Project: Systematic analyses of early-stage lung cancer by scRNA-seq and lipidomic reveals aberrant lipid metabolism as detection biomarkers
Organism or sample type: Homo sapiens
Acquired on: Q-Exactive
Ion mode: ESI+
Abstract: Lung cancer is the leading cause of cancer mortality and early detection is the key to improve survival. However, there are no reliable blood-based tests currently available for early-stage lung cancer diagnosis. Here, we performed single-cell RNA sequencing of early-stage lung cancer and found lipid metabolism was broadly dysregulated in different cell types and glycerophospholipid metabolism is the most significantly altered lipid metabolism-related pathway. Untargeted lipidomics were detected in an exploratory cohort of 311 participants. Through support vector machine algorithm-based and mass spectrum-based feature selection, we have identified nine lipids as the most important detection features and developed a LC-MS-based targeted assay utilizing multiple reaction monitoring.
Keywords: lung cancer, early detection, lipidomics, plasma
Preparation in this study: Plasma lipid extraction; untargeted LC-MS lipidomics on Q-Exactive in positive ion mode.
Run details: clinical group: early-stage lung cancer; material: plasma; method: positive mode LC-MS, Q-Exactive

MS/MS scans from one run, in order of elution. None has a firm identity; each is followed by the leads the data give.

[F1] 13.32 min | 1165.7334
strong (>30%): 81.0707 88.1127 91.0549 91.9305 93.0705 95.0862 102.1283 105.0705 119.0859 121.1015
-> Small ions: 121.1015 C9H13+, 119.0859 C9H11+, 105.0705 C8H9+, 102.1283 C6H16N+, 95.0862 C7H11+, 93.0705 C7H9+, 91.0549 C7H7+, 88.1127 C5H14N+, 81.0707 C6H9+. Commonly read as 91.0549 (benzyl or tropylium), though other structures fit.

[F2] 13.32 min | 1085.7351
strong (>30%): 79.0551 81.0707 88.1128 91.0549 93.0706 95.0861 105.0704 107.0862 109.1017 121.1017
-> Small ions: 121.1017 C9H13+, 109.1017 C8H13+, 107.0862 C8H11+, 105.0704 C8H9+, 95.0861 C7H11+, 93.0706 C7H9+, 91.0549 C7H7+, 88.1128 C5H14N+, 81.0707 C6H9+, 79.0551 C6H7+. Commonly read as 91.0549 (benzyl or tropylium), though other structures fit.

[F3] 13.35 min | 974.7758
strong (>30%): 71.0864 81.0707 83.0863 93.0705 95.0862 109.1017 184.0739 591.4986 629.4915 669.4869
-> Small ions: 109.1017 C8H13+, 95.0862 C7H11+, 93.0705 C7H9+, 83.0863 C6H11+, 81.0707 C6H9+, 71.0864 C5H11+.

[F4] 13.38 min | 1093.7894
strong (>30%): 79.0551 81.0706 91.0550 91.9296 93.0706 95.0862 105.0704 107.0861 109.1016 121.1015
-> Small ions: 121.1015 C9H13+, 109.1016 C8H13+, 107.0861 C8H11+, 105.0704 C8H9+, 95.0862 C7H11+, 93.0706 C7H9+, 91.0550 C7H7+, 81.0706 C6H9+, 79.0551 C6H7+. Commonly read as 91.0550 (benzyl or tropylium), though other structures fit.

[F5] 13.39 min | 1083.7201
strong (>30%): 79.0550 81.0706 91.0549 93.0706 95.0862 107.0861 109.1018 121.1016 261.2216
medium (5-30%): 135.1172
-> Small ions: 135.1172 C10H15+, 121.1016 C9H13+, 109.1018 C8H13+, 107.0861 C8H11+, 95.0862 C7H11+, 93.0706 C7H9+, 91.0549 C7H7+, 81.0706 C6H9+, 79.0550 C6H7+. Commonly read as 91.0549 (benzyl or tropylium), though other structures fit.

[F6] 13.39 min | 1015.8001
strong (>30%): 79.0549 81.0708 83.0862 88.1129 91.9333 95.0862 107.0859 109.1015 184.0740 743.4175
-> Small ions: 109.1015 C8H13+, 107.0859 C8H11+, 95.0862 C7H11+, 88.1129 C5H14N+, 83.0862 C6H11+, 81.0708 C6H9+, 79.0549 C6H7+.

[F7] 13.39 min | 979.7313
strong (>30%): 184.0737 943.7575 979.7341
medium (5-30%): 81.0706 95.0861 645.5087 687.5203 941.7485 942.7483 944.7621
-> Losses from the precursor: HCl to 943.7575. Small ions: 95.0861 C7H11+, 81.0706 C6H9+.

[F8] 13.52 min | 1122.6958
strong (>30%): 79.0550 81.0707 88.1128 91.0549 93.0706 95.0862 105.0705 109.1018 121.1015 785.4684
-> Small ions: 121.1015 C9H13+, 109.1018 C8H13+, 105.0705 C8H9+, 95.0862 C7H11+, 93.0706 C7H9+, 91.0549 C7H7+, 88.1128 C5H14N+, 81.0707 C6H9+, 79.0550 C6H7+. Commonly read as 91.0549 (benzyl or tropylium), though other structures fit.

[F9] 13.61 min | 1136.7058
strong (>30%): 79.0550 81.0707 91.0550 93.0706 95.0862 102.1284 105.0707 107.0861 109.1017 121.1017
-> Small ions: 121.1017 C9H13+, 109.1017 C8H13+, 107.0861 C8H11+, 105.0707 C8H9+, 102.1284 C6H16N+, 95.0862 C7H11+, 93.0706 C7H9+, 91.0550 C7H7+, 81.0707 C6H9+, 79.0550 C6H7+. Commonly read as 91.0550 (benzyl or tropylium), though other structures fit.

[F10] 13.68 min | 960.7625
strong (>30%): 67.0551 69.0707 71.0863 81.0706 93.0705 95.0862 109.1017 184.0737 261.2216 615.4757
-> Small ions: 109.1017 C8H13+, 95.0862 C7H11+, 93.0705 C7H9+, 81.0706 C6H9+, 71.0863 C5H11+, 69.0707 C5H9+, 67.0551 C5H7+.

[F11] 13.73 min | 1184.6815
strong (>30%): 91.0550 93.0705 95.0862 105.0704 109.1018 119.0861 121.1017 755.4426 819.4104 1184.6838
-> Small ions: 121.1017 C9H13+, 119.0861 C9H11+, 109.1018 C8H13+, 105.0704 C8H9+, 95.0862 C7H11+, 93.0705 C7H9+, 91.0550 C7H7+. Commonly read as 91.0550 (benzyl or tropylium), though other structures fit.

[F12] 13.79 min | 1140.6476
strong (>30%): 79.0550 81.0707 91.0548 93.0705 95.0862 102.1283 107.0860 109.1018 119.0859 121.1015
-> Small ions: 121.1015 C9H13+, 119.0859 C9H11+, 109.1018 C8H13+, 107.0860 C8H11+, 102.1283 C6H16N+, 95.0862 C7H11+, 93.0705 C7H9+, 91.0548 C7H7+, 81.0707 C6H9+, 79.0550 C6H7+. Commonly read as 91.0548 (benzyl or tropylium), though other structures fit.

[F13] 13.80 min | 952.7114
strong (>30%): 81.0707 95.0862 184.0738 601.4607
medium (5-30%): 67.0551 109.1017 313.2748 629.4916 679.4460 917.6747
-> Losses from the precursor: H2O + NH3 to 917.6747. Small ions: 109.1017 C8H13+, 95.0862 C7H11+, 81.0707 C6H9+, 67.0551 C5H7+.

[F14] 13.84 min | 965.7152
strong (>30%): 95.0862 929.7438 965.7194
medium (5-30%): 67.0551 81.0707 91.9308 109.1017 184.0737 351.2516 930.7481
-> Losses from the precursor: HCl to 929.7438. Small ions: 109.1017 C8H13+, 95.0862 C7H11+, 81.0707 C6H9+, 67.0551 C5H7+.

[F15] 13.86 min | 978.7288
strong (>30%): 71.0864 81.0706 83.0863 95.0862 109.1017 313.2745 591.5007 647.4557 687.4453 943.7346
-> Small ions: 109.1017 C8H13+, 95.0862 C7H11+, 83.0863 C6H11+, 81.0706 C6H9+, 71.0864 C5H11+.

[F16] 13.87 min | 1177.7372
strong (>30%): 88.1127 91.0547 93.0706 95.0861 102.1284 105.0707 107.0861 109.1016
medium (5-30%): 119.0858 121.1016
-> Small ions: 121.1016 C9H13+, 119.0858 C9H11+, 109.1016 C8H13+, 107.0861 C8H11+, 105.0707 C8H9+, 102.1284 C6H16N+, 95.0861 C7H11+, 93.0706 C7H9+, 91.0547 C7H7+, 88.1127 C5H14N+. Commonly read as 91.0547 (benzyl or tropylium), though other structures fit.

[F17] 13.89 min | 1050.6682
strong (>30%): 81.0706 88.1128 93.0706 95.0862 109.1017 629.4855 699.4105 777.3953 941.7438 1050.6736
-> Small ions: 109.1017 C8H13+, 95.0862 C7H11+, 93.0706 C7H9+, 88.1128 C5H14N+, 81.0706 C6H9+.

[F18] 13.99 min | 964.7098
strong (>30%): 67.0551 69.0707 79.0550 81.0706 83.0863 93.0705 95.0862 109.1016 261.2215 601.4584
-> Small ions: 109.1016 C8H13+, 95.0862 C7H11+, 93.0705 C7H9+, 83.0863 C6H11+, 81.0706 C6H9+, 79.0550 C6H7+, 69.0707 C5H9+, 67.0551 C5H7+.

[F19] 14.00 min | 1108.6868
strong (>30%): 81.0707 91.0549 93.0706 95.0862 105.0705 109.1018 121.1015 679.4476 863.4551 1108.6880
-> Small ions: 121.1015 C9H13+, 109.1018 C8H13+, 105.0705 C8H9+, 95.0862 C7H11+, 93.0706 C7H9+, 91.0549 C7H7+, 81.0707 C6H9+. Commonly read as 91.0549 (benzyl or tropylium), though other structures fit.

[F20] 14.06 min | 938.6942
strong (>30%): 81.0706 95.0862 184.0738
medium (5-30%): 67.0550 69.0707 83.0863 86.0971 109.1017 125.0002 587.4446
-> Small ions: 109.1017 C8H13+, 95.0862 C7H11+, 86.0971 C5H12N+, 83.0863 C6H11+, 81.0706 C6H9+, 69.0707 C5H9+, 67.0550 C5H7+.

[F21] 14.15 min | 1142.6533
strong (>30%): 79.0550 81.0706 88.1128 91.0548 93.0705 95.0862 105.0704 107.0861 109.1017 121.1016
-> Small ions: 121.1016 C9H13+, 109.1017 C8H13+, 107.0861 C8H11+, 105.0704 C8H9+, 95.0862 C7H11+, 93.0705 C7H9+, 91.0548 C7H7+, 88.1128 C5H14N+, 81.0706 C6H9+, 79.0550 C6H7+. Commonly read as 91.0548 (benzyl or tropylium), though other structures fit.

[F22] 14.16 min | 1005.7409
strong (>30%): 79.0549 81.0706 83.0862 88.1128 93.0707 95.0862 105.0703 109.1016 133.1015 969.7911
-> Small ions: 133.1015 C10H13+, 109.1016 C8H13+, 105.0703 C8H9+, 95.0862 C7H11+, 93.0707 C7H9+, 88.1128 C5H14N+, 83.0862 C6H11+, 81.0706 C6H9+, 79.0549 C6H7+.

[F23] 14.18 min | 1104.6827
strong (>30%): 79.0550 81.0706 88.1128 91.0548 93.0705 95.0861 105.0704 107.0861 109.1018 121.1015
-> Small ions: 121.1015 C9H13+, 109.1018 C8H13+, 107.0861 C8H11+, 105.0704 C8H9+, 95.0861 C7H11+, 93.0705 C7H9+, 91.0548 C7H7+, 88.1128 C5H14N+, 81.0706 C6H9+, 79.0550 C6H7+. Commonly read as 91.0548 (benzyl or tropylium), though other structures fit.

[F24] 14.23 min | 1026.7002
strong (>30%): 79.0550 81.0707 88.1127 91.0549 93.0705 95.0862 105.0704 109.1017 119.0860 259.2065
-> Small ions: 119.0860 C9H11+, 109.1017 C8H13+, 105.0704 C8H9+, 95.0862 C7H11+, 93.0705 C7H9+, 91.0549 C7H7+, 88.1127 C5H14N+, 81.0707 C6H9+, 79.0550 C6H7+. Commonly read as 91.0549 (benzyl or tropylium), though other structures fit.

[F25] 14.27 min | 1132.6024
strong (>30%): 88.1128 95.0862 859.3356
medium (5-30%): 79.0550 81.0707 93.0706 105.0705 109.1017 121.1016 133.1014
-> Small ions: 133.1014 C10H13+, 121.1016 C9H13+, 109.1017 C8H13+, 105.0705 C8H9+, 95.0862 C7H11+, 93.0706 C7H9+, 88.1128 C5H14N+, 81.0707 C6H9+, 79.0550 C6H7+.

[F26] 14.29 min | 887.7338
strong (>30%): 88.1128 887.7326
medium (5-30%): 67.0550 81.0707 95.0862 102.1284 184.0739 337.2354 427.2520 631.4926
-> Small ions: 102.1284 C6H16N+, 95.0862 C7H11+, 88.1128 C5H14N+, 81.0707 C6H9+, 67.0550 C5H7+.

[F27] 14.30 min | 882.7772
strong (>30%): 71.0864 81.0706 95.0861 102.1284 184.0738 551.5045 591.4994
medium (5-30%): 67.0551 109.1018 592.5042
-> Small ions: 109.1018 C8H13+, 102.1284 C6H16N+, 95.0861 C7H11+, 81.0706 C6H9+, 71.0864 C5H11+, 67.0551 C5H7+.

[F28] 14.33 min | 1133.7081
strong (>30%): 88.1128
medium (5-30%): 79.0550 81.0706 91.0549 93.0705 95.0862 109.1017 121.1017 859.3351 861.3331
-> Small ions: 121.1017 C9H13+, 109.1017 C8H13+, 95.0862 C7H11+, 93.0705 C7H9+, 91.0549 C7H7+, 88.1128 C5H14N+, 81.0706 C6H9+, 79.0550 C6H7+. Commonly read as 91.0549 (benzyl or tropylium), though other structures fit.

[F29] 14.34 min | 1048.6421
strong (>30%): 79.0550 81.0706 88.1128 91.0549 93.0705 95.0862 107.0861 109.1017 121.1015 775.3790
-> Small ions: 121.1015 C9H13+, 109.1017 C8H13+, 107.0861 C8H11+, 95.0862 C7H11+, 93.0705 C7H9+, 91.0549 C7H7+, 88.1128 C5H14N+, 81.0706 C6H9+, 79.0550 C6H7+. Commonly read as 91.0549 (benzyl or tropylium), though other structures fit.

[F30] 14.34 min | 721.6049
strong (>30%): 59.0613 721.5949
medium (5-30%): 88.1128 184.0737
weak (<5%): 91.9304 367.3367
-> Small ions: 88.1128 C5H14N+, 59.0613 C2H7N2+.

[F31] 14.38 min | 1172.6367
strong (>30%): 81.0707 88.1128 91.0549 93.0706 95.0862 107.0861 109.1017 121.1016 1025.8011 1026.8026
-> Small ions: 121.1016 C9H13+, 109.1017 C8H13+, 107.0861 C8H11+, 95.0862 C7H11+, 93.0706 C7H9+, 91.0549 C7H7+, 88.1128 C5H14N+, 81.0707 C6H9+. Commonly read as 91.0549 (benzyl or tropylium), though other structures fit.

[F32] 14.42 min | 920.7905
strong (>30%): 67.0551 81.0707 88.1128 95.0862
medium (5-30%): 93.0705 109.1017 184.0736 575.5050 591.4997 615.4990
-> Small ions: 109.1017 C8H13+, 95.0862 C7H11+, 93.0705 C7H9+, 88.1128 C5H14N+, 81.0707 C6H9+, 67.0551 C5H7+.

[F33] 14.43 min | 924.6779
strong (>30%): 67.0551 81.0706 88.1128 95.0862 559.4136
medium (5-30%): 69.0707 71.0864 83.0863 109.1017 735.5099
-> Likely the lipid PC O-46:7 (C54H96NO7P, [M+Na]+). This ion alone may not settle the call.
Peak formulas, by exact mass: 735.5099: C44H73NaO5P+ | 109.1017: C8H13+ | 95.0862: C7H11+ | 88.1128: C5H14N+ | 83.0863: C6H11+ | 81.0706: C6H9+ | 71.0864: C5H11+ | 69.0707: C5H9+ | 67.0551: C5H7+

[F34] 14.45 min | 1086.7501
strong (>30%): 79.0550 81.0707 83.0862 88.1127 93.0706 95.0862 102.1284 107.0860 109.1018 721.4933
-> Small ions: 109.1018 C8H13+, 107.0860 C8H11+, 102.1284 C6H16N+, 95.0862 C7H11+, 93.0706 C7H9+, 88.1127 C5H14N+, 83.0862 C6H11+, 81.0707 C6H9+, 79.0550 C6H7+.
